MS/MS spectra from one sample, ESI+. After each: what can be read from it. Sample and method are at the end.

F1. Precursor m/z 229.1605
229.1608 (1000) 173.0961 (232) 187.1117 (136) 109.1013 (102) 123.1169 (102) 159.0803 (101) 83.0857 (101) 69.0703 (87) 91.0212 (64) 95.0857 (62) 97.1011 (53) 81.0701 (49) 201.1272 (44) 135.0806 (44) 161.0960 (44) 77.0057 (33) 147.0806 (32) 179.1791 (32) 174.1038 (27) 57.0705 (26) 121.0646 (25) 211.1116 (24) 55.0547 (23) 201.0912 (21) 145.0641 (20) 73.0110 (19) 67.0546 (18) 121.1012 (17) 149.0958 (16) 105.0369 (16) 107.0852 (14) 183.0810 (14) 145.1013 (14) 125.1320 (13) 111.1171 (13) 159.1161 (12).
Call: Low-mass fragments fit 145.1013 C11H13+, 135.0806 C9H11O+, 125.1320 C9H17+, 123.1169 C9H15+, 121.1012 C9H13+, 121.0646 C8H9O+, 111.1171 C8H15+, 109.1013 C8H13+, 97.1011 C7H13+, 95.0857 C7H11+, 83.0857 C6H11+, 81.0701 C6H9+, 69.0703 C5H9+, 67.0546 C5H7+, 55.0547 C4H7+. Eluted at 300 s.

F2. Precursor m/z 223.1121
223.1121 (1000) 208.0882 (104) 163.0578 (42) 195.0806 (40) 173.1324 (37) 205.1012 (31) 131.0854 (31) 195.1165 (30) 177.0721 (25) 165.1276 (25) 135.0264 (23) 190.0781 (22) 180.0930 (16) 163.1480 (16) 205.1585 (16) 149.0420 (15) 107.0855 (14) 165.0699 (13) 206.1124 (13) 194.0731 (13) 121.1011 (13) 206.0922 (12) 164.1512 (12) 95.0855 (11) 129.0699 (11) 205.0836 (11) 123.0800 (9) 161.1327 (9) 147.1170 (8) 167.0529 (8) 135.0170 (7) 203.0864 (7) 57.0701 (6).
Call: Ion formula probably C16H15O+. Eluted at 283 s.
Peak formulas, by exact mass: 57.0701: C4H9+ | 107.0855: C8H11+ | 123.0800: C8H11O+ | 129.0699: C10H9+ loss of C6H6O | 131.0854: C10H11+ loss of C6H4O | 165.0699: C13H9+ loss of C3H6O | 180.0930: C14H12+• | 190.0781: C15H10+• | 194.0731: C14H10O+• | 195.0806: C14H11O+ loss of C2H4 | 195.1165: C15H15+ loss of CO | 205.1012: C16H13+ loss of H2O | 208.0882: C15H12O+• | 223.1121: C16H15O+ (precursor)
Ranked candidates for C16H14O [M+H]+: 4,7-dimethyl-7H-benzo[a]azulen-10-one, Cc1cccc2c1C1=C(C=CC(C)C=C1)C2=O (15%) | other (85%)

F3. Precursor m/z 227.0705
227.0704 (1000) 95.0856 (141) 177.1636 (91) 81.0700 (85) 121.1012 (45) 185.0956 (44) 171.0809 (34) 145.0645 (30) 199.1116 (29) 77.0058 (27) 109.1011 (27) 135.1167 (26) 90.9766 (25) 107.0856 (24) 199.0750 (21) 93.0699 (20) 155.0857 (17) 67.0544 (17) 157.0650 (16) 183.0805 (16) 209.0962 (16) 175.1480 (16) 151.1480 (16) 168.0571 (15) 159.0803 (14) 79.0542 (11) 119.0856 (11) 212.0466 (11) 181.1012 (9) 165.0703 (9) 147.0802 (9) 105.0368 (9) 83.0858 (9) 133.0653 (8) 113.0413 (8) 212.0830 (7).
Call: C14H11O3+; most likely C14H10O3 as [M+H]+. No structure assigned. Eluted at 290 s.

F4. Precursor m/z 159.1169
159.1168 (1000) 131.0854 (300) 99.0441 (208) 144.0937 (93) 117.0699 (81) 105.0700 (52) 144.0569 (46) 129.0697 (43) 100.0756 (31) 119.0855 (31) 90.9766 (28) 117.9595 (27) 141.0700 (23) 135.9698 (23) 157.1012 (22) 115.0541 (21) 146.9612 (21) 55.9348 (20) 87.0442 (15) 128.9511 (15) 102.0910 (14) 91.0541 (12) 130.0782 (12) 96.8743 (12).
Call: The ion is C12H15+. This scan alone may not settle the call. Eluted at 305 s.
Peak formulas, by exact mass: 105.0700: C8H9+ loss of C4H6 | 115.0541: C9H7+ loss of C3H8 | 117.0699: C9H9+ loss of C3H6 | 119.0855: C9H11+ loss of C3H4 | 129.0697: C10H9+ loss of C2H6 | 131.0854: C10H11+ loss of C2H4 | 144.0937: C11H12+• | 159.1168: C12H15+ (precursor)

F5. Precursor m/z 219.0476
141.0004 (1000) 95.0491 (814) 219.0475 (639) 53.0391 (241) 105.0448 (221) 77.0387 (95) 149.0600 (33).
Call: Likely Diphenylsulfone, O=S(=O)(c1ccccc1)c1ccccc1 (C12H10O2S, [M+H]+). Likely class: Benzene and substituted derivatives. Eluted at 287 s.
Peak formulas, by exact mass: 53.0391: C4H5+ | 77.0387: C6H5+ phenyl | 95.0491: C6H7O+ | 141.0004: C6H5O2S+ (piece *S(=O)(=O)c1ccccc1) | 219.0475: C12H11O2S+ (precursor)
Ranked candidates for C12H10O2S [M+H]+: Diphenylsulfone, O=S(=O)(c1ccccc1)c1ccccc1 (89%) | other (11%)

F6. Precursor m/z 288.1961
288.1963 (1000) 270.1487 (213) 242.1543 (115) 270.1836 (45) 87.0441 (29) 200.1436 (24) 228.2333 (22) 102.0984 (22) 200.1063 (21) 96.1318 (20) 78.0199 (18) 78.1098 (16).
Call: The ion is C18H26NO2+. This scan alone may not settle the call. Eluted at 282 s.

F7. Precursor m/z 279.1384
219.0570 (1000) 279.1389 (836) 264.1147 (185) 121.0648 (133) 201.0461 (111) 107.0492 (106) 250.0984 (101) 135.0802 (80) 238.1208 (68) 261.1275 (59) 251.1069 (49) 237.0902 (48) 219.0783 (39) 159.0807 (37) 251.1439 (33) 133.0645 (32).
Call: Low-mass fragments fit 135.0802 C9H11O+, 121.0648 C8H9O+, 107.0492 C7H7O+. Eluted at 289 s.

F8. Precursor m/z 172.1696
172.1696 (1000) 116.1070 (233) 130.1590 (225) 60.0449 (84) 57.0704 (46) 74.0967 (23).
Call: Likely N,N-Dibutylacetamide, CCCCN(CCCC)C(C)=O (C10H21NO, [M+H]+). Eluted at 286 s.
Peak formulas, by exact mass: 57.0704: C4H9+ (piece *CCCC) | 60.0449: C2H6NO+ | 74.0967: C4H12N+ loss of C6H10O | 116.1070: C6H14NO+ (piece *N(CCCC)C(C)=O) | 130.1590: C8H20N+ loss of C2H2O | 172.1696: C10H22NO+ (precursor)
Ranked candidates for C10H21NO [M+H]+: N,N-Dibutylacetamide, CCCCN(CCCC)C(C)=O (71%) | other (29%)

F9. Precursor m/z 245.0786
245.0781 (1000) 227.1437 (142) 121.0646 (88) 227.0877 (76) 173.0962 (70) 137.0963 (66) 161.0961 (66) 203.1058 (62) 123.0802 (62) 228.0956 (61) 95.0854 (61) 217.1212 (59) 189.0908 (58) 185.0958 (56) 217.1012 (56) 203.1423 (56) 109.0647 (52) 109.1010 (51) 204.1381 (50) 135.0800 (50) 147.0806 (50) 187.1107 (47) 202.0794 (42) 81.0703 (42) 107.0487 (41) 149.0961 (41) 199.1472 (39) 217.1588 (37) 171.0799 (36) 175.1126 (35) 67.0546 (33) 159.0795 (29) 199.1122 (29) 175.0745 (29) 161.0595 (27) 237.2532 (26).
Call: The ion is C12H14NaO4+. This ion alone may not settle the call. Eluted at 301 s.
Peak formulas, by exact mass: 67.0546: C5H7+ | 81.0703: C6H9+ | 95.0854: C7H11+ | 107.0487: C7H7O+ | 109.0647: C7H9O+ | 109.1010: C8H13+ | 121.0646: C8H9O+ | 123.0802: C8H11O+ | 135.0800: C9H11O+ | 137.0963: C9H13O+ | 147.0806: C10H11O+ loss of C2H3NaO3 | 149.0961: C10H13O+ loss of C2HNaO3 | 159.0795: C11H11O+ loss of CH3NaO3 | 161.0595: C10H9O2+ loss of C2H5NaO2 | 161.0961: C11H13O+ loss of CHNaO3 | 171.0799: C12H11O+ loss of H3NaO3 | 175.0745: C11H11O2+ loss of CH3NaO2 | 245.0781: C12H14NaO4+ (precursor)

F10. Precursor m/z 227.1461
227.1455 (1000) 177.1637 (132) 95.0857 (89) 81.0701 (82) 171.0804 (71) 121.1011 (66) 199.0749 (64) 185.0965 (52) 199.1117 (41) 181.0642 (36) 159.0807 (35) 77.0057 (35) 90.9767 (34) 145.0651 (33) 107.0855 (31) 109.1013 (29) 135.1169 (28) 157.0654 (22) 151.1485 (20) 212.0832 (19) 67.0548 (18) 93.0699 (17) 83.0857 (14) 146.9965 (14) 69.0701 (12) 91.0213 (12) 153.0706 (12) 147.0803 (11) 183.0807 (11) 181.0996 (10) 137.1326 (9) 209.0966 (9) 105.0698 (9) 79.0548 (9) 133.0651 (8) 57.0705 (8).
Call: C13H23OS+; most likely C13H22OS as [M+H]+. No structure assigned. This scan alone may not settle the call. Eluted at 281 s.
Peak formulas, by exact mass: 57.0705: C4H9+ | 67.0548: C5H7+ | 69.0701: C5H9+ | 77.0057: C2H5OS+ | 79.0548: C6H7+ | 81.0701: C6H9+ | 83.0857: C6H11+ | 91.0213: C3H7OS+ | 93.0699: C7H9+ | 95.0857: C7H11+ | 105.0698: C8H9+ | 107.0855: C8H11+ | 109.1013: C8H13+ | 121.1011: C9H13+ | 135.1169: C10H15+ loss of C3H8OS | 137.1326: C10H17+ loss of C3H6OS | 151.1485: C11H19+ loss of C2H4OS | 177.1637: C13H21+ loss of H2OS | 227.1455: C13H23OS+ (precursor)

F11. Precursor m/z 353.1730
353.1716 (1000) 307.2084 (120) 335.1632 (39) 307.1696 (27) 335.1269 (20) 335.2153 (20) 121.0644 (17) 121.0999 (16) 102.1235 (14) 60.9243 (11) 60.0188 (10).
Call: Losses from the precursor: H2O to 335.1632. Low-mass fragments fit 121.0644 C8H9O+. Eluted at 304 s.

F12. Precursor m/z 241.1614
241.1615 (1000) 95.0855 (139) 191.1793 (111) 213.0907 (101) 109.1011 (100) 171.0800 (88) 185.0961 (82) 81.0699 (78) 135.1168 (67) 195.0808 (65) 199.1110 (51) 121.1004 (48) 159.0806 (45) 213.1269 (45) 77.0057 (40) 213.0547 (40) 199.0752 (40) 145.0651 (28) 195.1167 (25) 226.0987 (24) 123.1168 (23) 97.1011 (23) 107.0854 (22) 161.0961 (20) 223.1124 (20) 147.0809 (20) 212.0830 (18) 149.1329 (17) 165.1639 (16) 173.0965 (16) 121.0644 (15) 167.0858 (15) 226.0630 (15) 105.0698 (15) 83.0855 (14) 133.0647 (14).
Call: Ion formula probably C14H25OS+. This scan alone may not settle the call. Eluted at 307 s.

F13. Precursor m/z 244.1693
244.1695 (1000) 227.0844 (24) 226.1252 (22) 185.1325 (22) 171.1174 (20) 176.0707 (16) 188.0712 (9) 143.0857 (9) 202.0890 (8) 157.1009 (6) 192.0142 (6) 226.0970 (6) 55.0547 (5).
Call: Ion formula probably C16H22NO+. Eluted at 297 s.

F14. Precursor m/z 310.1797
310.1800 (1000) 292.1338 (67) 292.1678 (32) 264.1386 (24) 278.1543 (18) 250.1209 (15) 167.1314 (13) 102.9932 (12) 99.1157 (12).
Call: Ion formula probably C20H24NO2+. This scan alone may not settle the call. Eluted at 292 s.

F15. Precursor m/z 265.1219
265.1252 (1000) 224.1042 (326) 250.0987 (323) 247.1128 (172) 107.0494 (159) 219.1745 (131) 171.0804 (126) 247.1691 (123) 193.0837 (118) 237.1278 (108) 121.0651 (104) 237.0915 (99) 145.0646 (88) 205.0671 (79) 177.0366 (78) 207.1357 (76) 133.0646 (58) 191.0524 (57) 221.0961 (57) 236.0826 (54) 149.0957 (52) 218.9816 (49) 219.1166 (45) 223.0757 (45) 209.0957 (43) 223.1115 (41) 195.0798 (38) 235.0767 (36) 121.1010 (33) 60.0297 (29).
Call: Ion formula probably C18H17O2+. Eluted at 285 s.
Peak formulas, by exact mass: 107.0494: C7H7O+ | 121.0651: C8H9O+ | 133.0646: C9H9O+ | 145.0646: C10H9O+ | 149.0957: C10H13O+ | 171.0804: C12H11O+ loss of C6H6O | 195.0798: C14H11O+ loss of C4H6O | 209.0957: C15H13O+ loss of C3H4O | 219.1166: C17H15+ loss of CH2O2 | 221.0961: C16H13O+ loss of C2H4O | 223.0757: C15H11O2+ loss of C3H6 | 223.1115: C16H15O+ loss of C2H2O | 236.0826: C16H12O2+• | 237.0915: C16H13O2+ loss of C2H4 | 237.1278: C17H17O+ loss of CO | 250.0987: C17H14O2+• | 265.1252: C18H17O2+ (precursor)

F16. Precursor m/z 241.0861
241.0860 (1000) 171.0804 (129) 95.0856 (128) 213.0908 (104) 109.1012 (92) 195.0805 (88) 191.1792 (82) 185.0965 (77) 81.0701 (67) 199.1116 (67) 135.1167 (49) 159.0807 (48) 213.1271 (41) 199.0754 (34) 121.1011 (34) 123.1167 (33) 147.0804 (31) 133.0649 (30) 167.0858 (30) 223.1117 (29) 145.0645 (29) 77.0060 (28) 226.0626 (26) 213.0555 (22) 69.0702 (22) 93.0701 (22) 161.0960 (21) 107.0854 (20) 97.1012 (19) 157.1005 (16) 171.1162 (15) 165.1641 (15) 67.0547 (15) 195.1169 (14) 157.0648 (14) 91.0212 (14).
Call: The ion is C15H13O3+. Eluted at 306 s.

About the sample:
Source given for the study: environmental samples
Acquired on: Q Exactive
Run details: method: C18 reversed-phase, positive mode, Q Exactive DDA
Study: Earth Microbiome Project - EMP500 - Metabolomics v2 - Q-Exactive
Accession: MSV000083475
